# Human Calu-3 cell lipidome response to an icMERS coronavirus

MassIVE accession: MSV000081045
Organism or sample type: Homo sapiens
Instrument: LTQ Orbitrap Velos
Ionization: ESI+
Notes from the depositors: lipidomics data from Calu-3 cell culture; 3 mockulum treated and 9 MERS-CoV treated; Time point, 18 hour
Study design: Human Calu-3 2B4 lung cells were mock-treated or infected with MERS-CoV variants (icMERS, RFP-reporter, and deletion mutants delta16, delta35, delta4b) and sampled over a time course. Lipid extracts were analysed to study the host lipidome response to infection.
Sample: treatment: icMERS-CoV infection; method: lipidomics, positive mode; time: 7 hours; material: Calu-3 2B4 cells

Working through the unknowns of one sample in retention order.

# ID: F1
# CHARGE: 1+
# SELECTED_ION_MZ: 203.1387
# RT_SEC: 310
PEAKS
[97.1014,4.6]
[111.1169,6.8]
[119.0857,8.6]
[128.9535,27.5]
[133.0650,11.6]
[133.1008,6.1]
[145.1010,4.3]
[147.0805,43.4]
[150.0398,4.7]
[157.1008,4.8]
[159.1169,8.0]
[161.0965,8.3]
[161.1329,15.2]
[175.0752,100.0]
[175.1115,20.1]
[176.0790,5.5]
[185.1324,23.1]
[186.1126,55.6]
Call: Mass differences fit NH3 to 186.1126. By mass alone: 111.1169 C8H15+. No formula scored well. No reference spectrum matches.

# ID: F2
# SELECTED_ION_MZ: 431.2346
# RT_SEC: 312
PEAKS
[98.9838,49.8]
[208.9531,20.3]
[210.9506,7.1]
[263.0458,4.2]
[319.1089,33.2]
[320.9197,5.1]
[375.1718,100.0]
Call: Mass differences fit C4H8 to 375.1718. Tentative formulas, best first: C25H36O4P+, score 0.15. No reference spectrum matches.

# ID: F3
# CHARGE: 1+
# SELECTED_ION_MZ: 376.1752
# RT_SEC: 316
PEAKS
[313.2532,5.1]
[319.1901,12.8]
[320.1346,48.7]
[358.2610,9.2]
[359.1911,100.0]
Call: Best ion formula, uncertain: C20H26NO6+. This scan alone may not settle the call. Some main peaks are unassigned, so the spectrum may be mixed.

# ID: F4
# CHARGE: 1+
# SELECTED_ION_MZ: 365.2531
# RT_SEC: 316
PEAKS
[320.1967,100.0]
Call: Best ion formula, uncertain: C18H37O7+. Another ion of the same compound would help confirm this. Some main peaks are unassigned, so the spectrum may be mixed.

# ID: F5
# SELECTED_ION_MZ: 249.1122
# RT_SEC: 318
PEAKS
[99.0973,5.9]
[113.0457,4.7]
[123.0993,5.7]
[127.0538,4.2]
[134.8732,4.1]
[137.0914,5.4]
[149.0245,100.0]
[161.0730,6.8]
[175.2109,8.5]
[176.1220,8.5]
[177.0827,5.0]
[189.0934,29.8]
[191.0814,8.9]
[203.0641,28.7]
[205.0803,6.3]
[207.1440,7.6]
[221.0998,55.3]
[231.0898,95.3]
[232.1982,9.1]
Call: Composition C14H17O4+; not identified further. This scan alone may not settle the call. Some main peaks are unassigned, so the spectrum may be mixed.

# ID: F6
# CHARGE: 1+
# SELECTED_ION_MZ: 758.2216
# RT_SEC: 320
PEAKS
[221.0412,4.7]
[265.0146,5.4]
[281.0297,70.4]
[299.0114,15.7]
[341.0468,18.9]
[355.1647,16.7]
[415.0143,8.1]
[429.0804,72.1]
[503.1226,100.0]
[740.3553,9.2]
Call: Likely siloxane background ion. This scan alone may not settle the call.

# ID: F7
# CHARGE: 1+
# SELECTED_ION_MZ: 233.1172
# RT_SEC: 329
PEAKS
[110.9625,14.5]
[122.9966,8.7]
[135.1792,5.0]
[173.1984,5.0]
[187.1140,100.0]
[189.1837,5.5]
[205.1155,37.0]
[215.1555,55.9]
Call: Composition C14H17O3+; not identified further. This scan alone may not settle the call. Some main peaks are unassigned, so the spectrum may be mixed.

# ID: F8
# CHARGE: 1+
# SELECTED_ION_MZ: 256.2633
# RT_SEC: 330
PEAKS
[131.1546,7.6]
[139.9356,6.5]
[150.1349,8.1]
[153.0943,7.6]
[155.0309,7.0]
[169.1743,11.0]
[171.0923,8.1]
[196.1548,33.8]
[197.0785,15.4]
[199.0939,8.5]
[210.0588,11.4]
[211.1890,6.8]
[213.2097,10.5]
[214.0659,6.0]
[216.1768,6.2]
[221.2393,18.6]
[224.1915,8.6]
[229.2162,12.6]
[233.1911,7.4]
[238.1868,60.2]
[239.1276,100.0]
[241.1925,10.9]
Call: No formula scored well. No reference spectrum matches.
